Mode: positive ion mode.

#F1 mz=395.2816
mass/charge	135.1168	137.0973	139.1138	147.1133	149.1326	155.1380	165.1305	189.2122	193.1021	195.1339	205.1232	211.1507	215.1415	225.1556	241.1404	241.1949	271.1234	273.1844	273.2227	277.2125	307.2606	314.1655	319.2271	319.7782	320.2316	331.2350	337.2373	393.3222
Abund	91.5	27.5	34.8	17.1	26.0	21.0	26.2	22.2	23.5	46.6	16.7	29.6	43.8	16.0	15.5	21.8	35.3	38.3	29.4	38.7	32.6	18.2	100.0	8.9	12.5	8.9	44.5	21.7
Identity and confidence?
Low-mass fragments fit 149.1326 C11H17+, 135.1168 C10H15+. Elutes at 3.5 min.

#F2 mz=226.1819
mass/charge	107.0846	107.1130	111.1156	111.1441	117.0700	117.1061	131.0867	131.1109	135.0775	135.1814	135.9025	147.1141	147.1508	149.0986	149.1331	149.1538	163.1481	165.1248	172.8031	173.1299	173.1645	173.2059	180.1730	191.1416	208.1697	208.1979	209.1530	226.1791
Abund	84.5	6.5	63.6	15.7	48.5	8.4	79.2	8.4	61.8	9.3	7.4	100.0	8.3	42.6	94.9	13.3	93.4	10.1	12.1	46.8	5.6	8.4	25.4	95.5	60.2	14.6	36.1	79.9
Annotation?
Tentative composition C13H24NO2+. (p = 0.80). Elutes at 5.4 min.
Peak assignments: 107.0846 C8H11+ loss of C5H13NO2 | 111.1156 C8H15+ loss of C5H9NO2 | 117.0700 C9H9+ loss of C4H15NO2 | 149.1331 C11H17+ loss of C2H7NO2 | 163.1481 C12H19+ loss of CH5NO2 | 180.1730 C12H22N+ loss of CH2O2 | 191.1416 C13H19O+ loss of H2O + NH3 | 208.1697 C13H22NO+ loss of H2O | 209.1530 C13H21O2+ loss of NH3 | 226.1791 precursor

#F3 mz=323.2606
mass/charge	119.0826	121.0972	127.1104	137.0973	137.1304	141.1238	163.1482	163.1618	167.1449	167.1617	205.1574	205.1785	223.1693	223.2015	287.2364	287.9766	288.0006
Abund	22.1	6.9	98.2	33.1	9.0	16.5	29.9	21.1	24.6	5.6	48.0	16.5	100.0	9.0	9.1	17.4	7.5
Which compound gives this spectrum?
Tentative composition C20H35O3+. (p = 0.56). Elutes at 4.3 min.
Peak assignments: 127.1104 C8H15O+ loss of C12H20O2 | 163.1482 C12H19+ loss of C8H16O3 | 205.1574 C14H21O+ loss of C6H14O2 | 205.1785 C11H25O3+ loss of C9H10 | 223.1693 C14H23O2+ loss of C6H12O | 287.2364 C20H31O+ loss of 2 H2O

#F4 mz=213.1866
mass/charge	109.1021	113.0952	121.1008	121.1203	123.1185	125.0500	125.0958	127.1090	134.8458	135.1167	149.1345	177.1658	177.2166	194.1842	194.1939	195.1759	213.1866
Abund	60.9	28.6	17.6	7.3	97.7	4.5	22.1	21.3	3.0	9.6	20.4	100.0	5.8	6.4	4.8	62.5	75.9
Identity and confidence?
Losses from the precursor: H2O to 195.1759. Low-mass fragments fit 109.1021 C8H13+. Elutes at 3.4 min.

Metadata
Organism: Salinispora mooreana
Instrument: 6520 Quadrupole Time-of-Flight LC/MS
Study design: Twenty-one Salinispora strains were grown in A1 medium in triplicate and extracted with ethyl acetate after 7 and 12 days of culture. The study profiles chemical diversity (chemotyping) across species and strains, with medium blanks as controls.
Preparation in this study: Cultures grown in A1 medium, extracted with ethyl acetate at day 7 and 12; LC-MS on an Agilent 6520 Q-TOF, positive ionization.
Setting: isolation site: Palau
Time: day 12
Strain: CNS_237
Medium: A1 medium
Extract: ethyl acetate
Project: Salinispora chemotyping project
Accession: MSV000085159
